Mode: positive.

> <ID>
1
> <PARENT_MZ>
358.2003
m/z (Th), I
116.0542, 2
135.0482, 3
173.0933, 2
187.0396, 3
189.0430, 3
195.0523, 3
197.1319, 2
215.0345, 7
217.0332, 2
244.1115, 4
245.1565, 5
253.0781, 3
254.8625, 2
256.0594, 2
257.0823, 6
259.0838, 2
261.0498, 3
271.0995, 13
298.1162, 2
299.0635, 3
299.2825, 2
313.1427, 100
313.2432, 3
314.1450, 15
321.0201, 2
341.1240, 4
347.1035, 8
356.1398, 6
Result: Tentative composition C21H28NO4+. A better scan would help confirm this. Observed at 6.8 min.
Fragment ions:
215.0345 C12H7O4+ (loss of C9H21N)
257.0823 C15H13O4+ (loss of C6H15N)
313.1427 C19H21O4+ (loss of C2H7N)

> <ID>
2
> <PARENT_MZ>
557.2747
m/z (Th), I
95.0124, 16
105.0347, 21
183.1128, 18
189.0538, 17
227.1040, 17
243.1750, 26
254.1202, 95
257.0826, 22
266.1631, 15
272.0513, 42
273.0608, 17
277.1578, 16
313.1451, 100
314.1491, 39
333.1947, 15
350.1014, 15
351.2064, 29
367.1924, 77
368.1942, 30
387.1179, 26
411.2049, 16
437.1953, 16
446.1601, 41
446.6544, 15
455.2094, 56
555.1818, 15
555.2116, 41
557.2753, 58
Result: Tentative composition C29H42NaO9+. A better scan would help confirm this. Observed at 6.7 min.
Fragment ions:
95.0124 C5H3O2+
105.0347 C7H5O+
189.0538 C11H9O3+
227.1040 C13H16NaO2+
243.1750 C17H23O+
257.0826 C15H13O4+
273.0608 C11H13O8+
313.1451 C19H21O4+
455.2094 C26H31O7+ (loss of C3H11NaO2)
557.2753 precursor
Chance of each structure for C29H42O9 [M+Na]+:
10% esculentin B, C=CC(C)=CCC1(C)C(C)C(O)C(O)C23C(=CC(OC(=O)CC(C)C)CC12)C(OC(C)=O)OC3OC(C)=O
90% something else

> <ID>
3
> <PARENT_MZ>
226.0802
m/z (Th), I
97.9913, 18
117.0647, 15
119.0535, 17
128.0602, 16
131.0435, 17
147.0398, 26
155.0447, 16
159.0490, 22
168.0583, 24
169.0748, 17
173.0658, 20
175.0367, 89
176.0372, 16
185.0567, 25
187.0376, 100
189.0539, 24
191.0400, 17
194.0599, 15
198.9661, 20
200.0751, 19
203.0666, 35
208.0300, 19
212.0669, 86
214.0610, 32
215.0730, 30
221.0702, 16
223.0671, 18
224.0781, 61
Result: Fragments with one fitting formula: 117.0647 C4H9N2O2+. Observed at 6.8 min.

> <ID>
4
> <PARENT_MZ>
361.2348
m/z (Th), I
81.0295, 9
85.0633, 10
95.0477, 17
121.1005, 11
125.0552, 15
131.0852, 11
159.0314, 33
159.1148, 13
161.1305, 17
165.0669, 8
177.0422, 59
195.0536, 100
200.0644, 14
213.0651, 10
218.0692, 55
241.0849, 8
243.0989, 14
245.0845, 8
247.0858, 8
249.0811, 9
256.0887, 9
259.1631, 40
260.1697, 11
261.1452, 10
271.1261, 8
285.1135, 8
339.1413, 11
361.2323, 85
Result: Composition C20H34NaO4+; not identified further. A better scan would help confirm this. Much of the strong signal is not assigned to this ion. Observed at 6.7 min.

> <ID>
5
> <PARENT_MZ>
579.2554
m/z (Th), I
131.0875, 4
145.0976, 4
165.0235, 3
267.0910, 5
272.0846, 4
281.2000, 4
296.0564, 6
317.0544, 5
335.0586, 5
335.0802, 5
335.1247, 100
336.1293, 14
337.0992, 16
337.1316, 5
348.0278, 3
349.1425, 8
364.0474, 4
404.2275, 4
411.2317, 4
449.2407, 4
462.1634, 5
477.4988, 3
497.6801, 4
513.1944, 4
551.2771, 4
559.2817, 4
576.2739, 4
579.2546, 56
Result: Ion C31H40NaO9+, likely [M+Na]+ of C31H40O9; structure open. Another ion of the same compound would help confirm this. Observed at 6.7 min.

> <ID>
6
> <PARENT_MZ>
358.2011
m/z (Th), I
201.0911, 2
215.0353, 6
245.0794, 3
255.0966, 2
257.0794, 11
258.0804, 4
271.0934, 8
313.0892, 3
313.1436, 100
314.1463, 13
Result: Tentative composition C21H28NO4+. A better scan would help confirm this. Observed at 6.8 min.
Fragment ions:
215.0353 C12H7O4+ (loss of C9H21N)
257.0794 C15H13O4+ (loss of C6H15N)
313.1436 C19H21O4+ (loss of C2H7N)

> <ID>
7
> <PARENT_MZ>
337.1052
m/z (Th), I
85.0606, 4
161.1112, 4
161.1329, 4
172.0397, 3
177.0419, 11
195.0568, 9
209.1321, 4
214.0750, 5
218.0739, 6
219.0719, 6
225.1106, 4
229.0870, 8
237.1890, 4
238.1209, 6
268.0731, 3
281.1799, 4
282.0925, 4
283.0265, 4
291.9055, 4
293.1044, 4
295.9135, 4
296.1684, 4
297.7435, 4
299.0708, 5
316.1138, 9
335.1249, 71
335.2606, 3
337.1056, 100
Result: Tentative composition C18H18NaO5+. A better scan would help confirm this. Observed at 6.7 min.

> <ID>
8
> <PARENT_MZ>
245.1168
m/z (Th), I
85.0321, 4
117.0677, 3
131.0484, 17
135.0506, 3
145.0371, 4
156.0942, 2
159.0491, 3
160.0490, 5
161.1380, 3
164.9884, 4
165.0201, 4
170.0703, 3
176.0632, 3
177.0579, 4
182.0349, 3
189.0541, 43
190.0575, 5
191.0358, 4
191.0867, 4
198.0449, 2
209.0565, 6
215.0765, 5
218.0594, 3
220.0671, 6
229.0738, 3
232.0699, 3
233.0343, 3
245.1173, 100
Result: [M+H]+ of C15H16O3; a weak lead is Osthole, COc1ccc2ccc(=O)oc2c1CC=C(C)C or something close to it. Class: Coumarins and derivatives. Observed at 6.9 min.
Fragment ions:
131.0484 C9H7O+ (loss of C6H10O2)
189.0541 C11H9O3+ (loss of C4H8)
191.0867 C15H11+ (loss of 3 H2O)
245.1173 precursor
Chance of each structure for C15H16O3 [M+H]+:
49% Osthole, COc1ccc2ccc(=O)oc2c1CC=C(C)C
7% 7-methoxy-8-pent-2-enylchromen-2-one, CCC=CCc1c(OC)ccc2ccc(=O)oc12
44% something else

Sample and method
Organism: Citrus sinensis
Acquired on: maXis 4G
Preparation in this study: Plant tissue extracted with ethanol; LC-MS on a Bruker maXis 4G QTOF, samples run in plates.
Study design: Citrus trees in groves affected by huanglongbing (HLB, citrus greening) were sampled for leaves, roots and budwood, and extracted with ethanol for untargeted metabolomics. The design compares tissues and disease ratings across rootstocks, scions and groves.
Material: Roots
Strain: Valencia
Hlb disease rating: 5
Genotype: rootstock: Swingle
Health: Sick
Study: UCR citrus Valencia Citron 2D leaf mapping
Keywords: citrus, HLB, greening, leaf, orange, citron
